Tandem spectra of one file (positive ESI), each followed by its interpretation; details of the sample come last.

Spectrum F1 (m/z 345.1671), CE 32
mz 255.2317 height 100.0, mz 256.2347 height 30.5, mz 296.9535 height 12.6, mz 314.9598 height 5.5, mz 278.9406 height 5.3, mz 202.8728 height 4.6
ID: Ion formula probably C18H26NaO5+. Another ion of the same compound would help confirm this. Much of the strong signal is not assigned to this ion. The spectrum may be mixed. Retention 14.0 min.

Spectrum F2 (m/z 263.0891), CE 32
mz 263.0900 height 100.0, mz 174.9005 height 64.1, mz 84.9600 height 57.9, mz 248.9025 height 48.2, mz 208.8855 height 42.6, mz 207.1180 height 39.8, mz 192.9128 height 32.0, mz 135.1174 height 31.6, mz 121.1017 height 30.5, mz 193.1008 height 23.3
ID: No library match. Formula: undetermined. Low-mass fragments fit 135.1174 C10H15+, 121.1017 C9H13+. The spectrum may be mixed. Retention 12.9 min.

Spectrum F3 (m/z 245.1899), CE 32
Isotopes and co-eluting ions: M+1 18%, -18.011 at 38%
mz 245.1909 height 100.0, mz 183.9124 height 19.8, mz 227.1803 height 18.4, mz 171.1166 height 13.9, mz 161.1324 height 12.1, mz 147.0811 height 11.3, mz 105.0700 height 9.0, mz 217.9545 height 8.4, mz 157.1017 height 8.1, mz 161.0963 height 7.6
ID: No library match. Formula: undetermined. Losses from the precursor: H2O to 227.1803. Low-mass fragments fit 171.1166 C13H15+, 161.1324 C12H17+, 157.1017 C12H13+, 105.0700 C8H9+. Retention 12.2 min.

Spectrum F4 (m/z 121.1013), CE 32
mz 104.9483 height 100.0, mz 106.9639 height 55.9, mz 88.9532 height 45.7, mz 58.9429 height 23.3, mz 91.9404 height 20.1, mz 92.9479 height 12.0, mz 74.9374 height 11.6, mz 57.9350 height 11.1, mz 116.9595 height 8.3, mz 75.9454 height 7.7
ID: Ion formula C9H13+; adduct and structure open. Possibly formed in the source. Much of the strong signal is not assigned to this ion. The spectrum may be mixed. Retention 13.6 min.

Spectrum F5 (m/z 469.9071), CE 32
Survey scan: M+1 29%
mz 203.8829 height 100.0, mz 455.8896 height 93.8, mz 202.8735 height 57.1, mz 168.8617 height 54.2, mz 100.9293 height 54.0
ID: Likely inorganic or metal-containing ion. Estimated probability 0.65. Retention 12.9 min.

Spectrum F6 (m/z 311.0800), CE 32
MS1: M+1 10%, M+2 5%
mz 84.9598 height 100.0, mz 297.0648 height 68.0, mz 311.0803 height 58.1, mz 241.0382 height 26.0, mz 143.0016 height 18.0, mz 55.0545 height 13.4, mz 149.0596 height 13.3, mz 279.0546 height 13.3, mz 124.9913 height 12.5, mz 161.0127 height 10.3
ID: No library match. Formula: undetermined. Losses from the precursor: CH4O to 279.0546. Low-mass fragments fit 55.0545 C4H7+. Retention 12.7 min.

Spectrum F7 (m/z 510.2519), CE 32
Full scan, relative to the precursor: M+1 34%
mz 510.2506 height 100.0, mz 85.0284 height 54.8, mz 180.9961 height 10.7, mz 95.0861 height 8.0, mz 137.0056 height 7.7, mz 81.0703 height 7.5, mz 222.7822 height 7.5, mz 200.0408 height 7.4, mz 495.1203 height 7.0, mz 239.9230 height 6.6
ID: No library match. Formula: undetermined. Low-mass fragments fit 95.0861 C7H11+, 85.0284 C4H5O2+, 81.0703 C6H9+. Retention 12.5 min.

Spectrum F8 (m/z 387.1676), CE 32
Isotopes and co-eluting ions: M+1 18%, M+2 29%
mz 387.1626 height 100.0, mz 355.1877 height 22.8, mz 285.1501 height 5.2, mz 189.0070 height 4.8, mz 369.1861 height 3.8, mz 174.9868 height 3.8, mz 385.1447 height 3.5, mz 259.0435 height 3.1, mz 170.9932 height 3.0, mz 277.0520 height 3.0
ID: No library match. Tentative formulas, best first: C17H28N2O6P+ (49% of fragment height). Retention 13.3 min.

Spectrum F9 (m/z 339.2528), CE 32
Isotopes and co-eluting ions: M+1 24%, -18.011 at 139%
mz 303.2327 height 100.0 ion C20H31O2+ (2 H2O lost), mz 277.2174 height 39.7 ion C18H29O2+ (C2H6O2 lost), mz 311.0492 height 28.4, mz 109.1018 height 28.3 ion C8H13+, mz 161.1344 height 26.5, mz 220.8834 height 21.8, mz 67.0545 height 20.3 ion C5H7+, mz 218.8684 height 20.1, mz 310.9324 height 20.0, mz 187.1491 height 18.3
ID: Ion formula probably C20H35O4+. Another ion of the same compound would help confirm this. Estimated probability 0.83. Retention 12.5 min.

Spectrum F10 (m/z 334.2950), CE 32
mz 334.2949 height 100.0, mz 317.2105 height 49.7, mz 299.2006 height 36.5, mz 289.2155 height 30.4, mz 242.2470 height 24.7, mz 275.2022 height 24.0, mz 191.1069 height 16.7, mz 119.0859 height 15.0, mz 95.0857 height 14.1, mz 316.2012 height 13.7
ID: Ion formula probably C18H40NO4+. The call may need more than this one scan. The spectrum may be mixed. Retention 12.3 min.

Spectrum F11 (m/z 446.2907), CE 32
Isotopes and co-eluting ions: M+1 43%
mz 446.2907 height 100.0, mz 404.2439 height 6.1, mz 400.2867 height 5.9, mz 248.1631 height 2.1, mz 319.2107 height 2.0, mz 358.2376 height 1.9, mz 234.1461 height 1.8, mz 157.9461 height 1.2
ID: Ion formula C26H40NO5+; adduct and structure open. A better scan would help confirm this. Retention 12.1 min.

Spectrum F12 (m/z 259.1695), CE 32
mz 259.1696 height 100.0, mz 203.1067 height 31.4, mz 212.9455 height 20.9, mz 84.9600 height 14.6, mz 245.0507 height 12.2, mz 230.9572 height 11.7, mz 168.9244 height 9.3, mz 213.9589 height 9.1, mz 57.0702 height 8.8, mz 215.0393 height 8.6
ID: Ion formula probably C17H23O2+. The spectrum may be mixed. Retention 13.6 min.

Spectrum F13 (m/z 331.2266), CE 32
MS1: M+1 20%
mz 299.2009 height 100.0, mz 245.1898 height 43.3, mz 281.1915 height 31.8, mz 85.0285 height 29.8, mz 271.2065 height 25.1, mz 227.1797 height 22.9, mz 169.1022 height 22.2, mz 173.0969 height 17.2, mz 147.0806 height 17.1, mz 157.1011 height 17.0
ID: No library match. Formula: undetermined. Losses from the precursor: CH4O to 299.2009, C2H4O2 to 271.2065. Low-mass fragments fit 157.1011 C12H13+, 85.0285 C4H5O2+. Retention 12.2 min.

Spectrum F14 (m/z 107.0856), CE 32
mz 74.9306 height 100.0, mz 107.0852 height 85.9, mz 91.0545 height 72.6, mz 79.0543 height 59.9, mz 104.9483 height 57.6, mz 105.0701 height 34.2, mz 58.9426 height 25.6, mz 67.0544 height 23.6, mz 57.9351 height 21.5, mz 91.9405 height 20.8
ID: Ion formula C8H11+; adduct and structure open. The spectrum may be mixed. Retention 13.6 min.

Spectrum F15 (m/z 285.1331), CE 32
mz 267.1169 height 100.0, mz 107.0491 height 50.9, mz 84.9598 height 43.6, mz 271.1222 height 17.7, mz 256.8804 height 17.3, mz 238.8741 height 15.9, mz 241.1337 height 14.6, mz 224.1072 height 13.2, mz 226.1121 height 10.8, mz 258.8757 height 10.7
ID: Ion formula probably C14H21O6+. Another ion of the same compound would help confirm this. Much of the strong signal is not assigned to this ion. The spectrum may be mixed. Retention 13.2 min.

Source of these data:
Sample origin: Homo sapiens
Instrument: Thermo Q Exactive HF-X Orbitrap
Sample metadata: clinical group: normal semen quality; birth outcome: Not-live birth; material: seminal plasma; seminal quality: NSQ; chromatography: Reversed phase; Acquity UPLC HSS T3 C18 (100 x 2.1mm, 1.8um)
Project: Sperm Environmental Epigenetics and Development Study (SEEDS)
